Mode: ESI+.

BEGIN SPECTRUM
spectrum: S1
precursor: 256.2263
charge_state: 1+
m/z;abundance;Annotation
182.190;999;C12H24N+
256.227;691;precursor
183.194;145;
81.070;25;
95.086;23;
84.081;19;
137.024;17;
83.086;17;
67.055;14;
224.125;14;
109.101;13;
215.120;12;
69.070;11;
123.056;11;
END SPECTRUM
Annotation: C15H30NO2+; most likely C15H29NO2 as [M+H]+. No structure assigned. It comes off at 3.9 min.

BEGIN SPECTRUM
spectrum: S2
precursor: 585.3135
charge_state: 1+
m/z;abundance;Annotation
148.004;999;
585.319;281;precursor
316.225;159;C18H31NNaO2+
144.102;135;C7H14NO2+
137.059;63;C8H9O2+
401.231;62;
151.039;60;C8H7O3+
147.116;45;C11H15+
90.921;34;
488.970;34;
183.225;30;
55.064;28;
END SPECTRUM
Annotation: Ion formula probably C27H50N2NaO8S+. It comes off at 4.0 min.
Structure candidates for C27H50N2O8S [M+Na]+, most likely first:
  C[N+](C)(C)CC(CC(=O)[O-])OC(=O)CCCCCCCC=CCCCCCCCC(=O)NCCS(=O)(=O)O (in silico) 0.15
  something else 0.85

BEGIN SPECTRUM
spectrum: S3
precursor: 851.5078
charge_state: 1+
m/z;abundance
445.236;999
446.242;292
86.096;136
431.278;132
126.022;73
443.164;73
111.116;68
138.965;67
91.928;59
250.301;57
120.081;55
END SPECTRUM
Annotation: Low-mass fragments fit 120.081 C8H10N+, 111.116 C8H15+, 86.096 C5H12N+. It comes off at 4.0 min.

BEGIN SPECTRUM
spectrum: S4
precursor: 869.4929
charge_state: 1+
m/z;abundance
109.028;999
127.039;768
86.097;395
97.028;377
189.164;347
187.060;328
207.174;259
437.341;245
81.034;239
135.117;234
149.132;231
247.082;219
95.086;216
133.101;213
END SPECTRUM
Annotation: Low-mass fragments fit 149.132 C11H17+, 135.117 C10H15+, 133.101 C10H13+, 127.039 C6H7O3+, 109.028 C6H5O2+, 97.028 C5H5O2+, 95.086 C7H11+, 86.097 C5H12N+, 81.034 C5H5O+. Commonly read as 86.097 (leucine or isoleucine immonium), though other structures fit. It comes off at 4.2 min.

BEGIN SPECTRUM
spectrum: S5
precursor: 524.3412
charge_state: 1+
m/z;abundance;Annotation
122.027;999;C3H8NO2S+
140.068;322;
506.329;277;C29H48NO4S+
349.289;222;C26H37+
507.331;129;
95.086;127;C7H11+
367.300;117;C26H39O+
488.319;113;C29H46NO3S+
524.337;108;precursor
159.117;106;C12H15+
126.022;105;C2H8NO3S+
145.068;101;C7H13OS+
213.165;91;C16H21+
255.212;88;C19H27+
END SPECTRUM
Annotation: C29H50NO5S+; most likely C29H49NO5S as [M+H]+. No structure assigned. Class: Steroids and steroid derivatives. It comes off at 4.2 min.

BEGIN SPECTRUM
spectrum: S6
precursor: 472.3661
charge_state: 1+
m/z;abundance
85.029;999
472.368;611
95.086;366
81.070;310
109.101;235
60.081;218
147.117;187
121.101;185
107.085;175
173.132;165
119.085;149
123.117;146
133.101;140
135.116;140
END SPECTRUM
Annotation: Low-mass fragments fit 173.132 C13H17+, 147.117 C11H15+, 135.116 C10H15+, 133.101 C10H13+, 123.117 C9H15+, 121.101 C9H13+, 119.085 C9H11+, 109.101 C8H13+, 107.085 C8H11+, 95.086 C7H11+, 85.029 C4H5O2+, 81.070 C6H9+, 60.081 C3H10N+. Commonly read as 85.029 (the acylcarnitine marker), though other structures fit. It comes off at 4.2 min.

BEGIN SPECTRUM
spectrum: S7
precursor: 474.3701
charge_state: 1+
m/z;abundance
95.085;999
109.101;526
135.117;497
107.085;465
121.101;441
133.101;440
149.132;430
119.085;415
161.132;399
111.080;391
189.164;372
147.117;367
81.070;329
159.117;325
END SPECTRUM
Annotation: Formula candidates: C26H53NO4P+, score 0.27; C33H48NO+, score 0.10. Low-mass fragments fit 161.132 C12H17+, 159.117 C12H15+, 149.132 C11H17+, 147.117 C11H15+, 135.117 C10H15+, 133.101 C10H13+, 121.101 C9H13+, 119.085 C9H11+, 109.101 C8H13+, 107.085 C8H11+, 95.085 C7H11+, 81.070 C6H9+. It comes off at 4.4 min.

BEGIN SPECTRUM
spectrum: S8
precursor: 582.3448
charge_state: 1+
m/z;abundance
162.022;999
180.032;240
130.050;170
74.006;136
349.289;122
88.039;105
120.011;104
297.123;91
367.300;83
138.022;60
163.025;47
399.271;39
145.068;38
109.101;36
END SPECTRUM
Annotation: Formula candidates: C31H52NO7S+, score 0.77. If C31H52NO7S+: main product ions: 367.300 C26H39O+, 349.289 C26H37+, 180.032 C5H10NO4S+, 162.022 C5H8NO3S+, 138.022 C3H8NO3S+, 130.050 C5H8NO3+, 120.011 C3H6NO2S+, 88.039 C3H6NO2+, 74.006 C2H4NS+. It comes off at 4.4 min.

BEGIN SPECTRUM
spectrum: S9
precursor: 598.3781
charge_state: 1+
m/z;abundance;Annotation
122.027;999;C3H8NO2S+
130.050;988;C5H8NO3+
363.305;922;
109.101;759;C8H13+
162.055;736;C9H8NO2+
164.038;673;C5H10NO3S+
381.315;653;C27H41O+
208.060;588;C10H10NO4+
95.085;466;C7H11+
121.101;430;C9H13+
253.195;419;C19H25+
149.133;372;C11H17+
526.333;360;C32H48NO3S+
135.117;338;C10H15+
END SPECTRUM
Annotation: Ion formula probably C32H56NO7S+. It comes off at 4.5 min.

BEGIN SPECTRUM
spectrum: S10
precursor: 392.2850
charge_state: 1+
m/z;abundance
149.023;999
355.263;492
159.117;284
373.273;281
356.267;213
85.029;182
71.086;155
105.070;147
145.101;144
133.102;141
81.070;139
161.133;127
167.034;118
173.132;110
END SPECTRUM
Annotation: Ion formula probably C24H39O4+. What was isolated is the M+1 isotope of that ion. It comes off at 4.6 min.

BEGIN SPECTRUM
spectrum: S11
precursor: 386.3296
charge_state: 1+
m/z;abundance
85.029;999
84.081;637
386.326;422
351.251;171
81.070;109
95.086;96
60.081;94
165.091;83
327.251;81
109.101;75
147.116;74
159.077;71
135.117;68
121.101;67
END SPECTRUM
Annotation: Low-mass fragments fit 147.116 C11H15+, 135.117 C10H15+, 121.101 C9H13+, 109.101 C8H13+, 95.086 C7H11+, 85.029 C4H5O2+, 84.081 C5H10N+, 81.070 C6H9+, 60.081 C3H10N+. Commonly read as 85.029 (the acylcarnitine marker), 84.081 (lysine or pipecolate immonium), though other structures fit. It comes off at 5.1 min.

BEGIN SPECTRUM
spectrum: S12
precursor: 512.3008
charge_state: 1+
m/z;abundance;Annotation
151.075;999;C9H11O2+
126.022;722;C2H8NO3S+
341.305;342;C21H41O3+
84.081;167;C5H10N+
69.070;69;C5H9+
140.068;69;
104.107;68;C5H14NO+
191.106;67;C12H15O2+
95.085;67;C7H11+
109.101;59;C8H13+
387.290;58;C25H39O3+
81.070;55;C6H9+
189.128;55;
175.111;51;C12H15O+
END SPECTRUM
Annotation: C27H46NO6S+; most likely C27H45NO6S as [M+H]+. No structure assigned. It comes off at 5.1 min.
Structure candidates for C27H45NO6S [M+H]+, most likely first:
  Cc1c(O)cc2c(c1C)OC(C)(CCCC(C)CCCC(C)CCC(=O)NCCS(=O)(=O)O)CC2 (in silico) 0.17
  something else 0.83

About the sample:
Organism or sample type: Mus musculus
Mass spectrometer: Q Exactive
Preparation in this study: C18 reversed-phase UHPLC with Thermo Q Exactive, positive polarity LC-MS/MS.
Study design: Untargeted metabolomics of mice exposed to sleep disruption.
Treatment: sleep disruption (group not specified)
Strain: C57BL/6N
Method: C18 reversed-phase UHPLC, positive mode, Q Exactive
Dataset: ONR MouseStudy
MassIVE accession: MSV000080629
